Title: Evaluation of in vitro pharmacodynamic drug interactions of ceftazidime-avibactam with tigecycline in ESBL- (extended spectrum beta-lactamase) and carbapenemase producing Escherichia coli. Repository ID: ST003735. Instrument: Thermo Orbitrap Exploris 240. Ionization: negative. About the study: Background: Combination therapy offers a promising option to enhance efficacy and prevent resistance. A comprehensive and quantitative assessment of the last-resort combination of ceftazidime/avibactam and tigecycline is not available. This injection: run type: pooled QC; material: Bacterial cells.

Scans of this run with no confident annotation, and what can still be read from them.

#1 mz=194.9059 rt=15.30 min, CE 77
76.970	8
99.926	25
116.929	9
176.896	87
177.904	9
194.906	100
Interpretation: Reads as inorganic or metal-containing ion. Confidence 0.80.

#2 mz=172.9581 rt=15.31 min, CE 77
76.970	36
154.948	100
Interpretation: Ion formula probably C2H5O5S2-. A better scan would help confirm this. Confidence 0.87.
Assigned peaks: 154.948: C2H3O4S2- loss of H2O | 76.970: CHO2S- loss of CH4O3S

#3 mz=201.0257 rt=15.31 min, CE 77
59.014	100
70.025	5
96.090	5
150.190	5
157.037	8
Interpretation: Tentative formulas, best first: C5H13O4S2- (52% of fragment height). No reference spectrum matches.
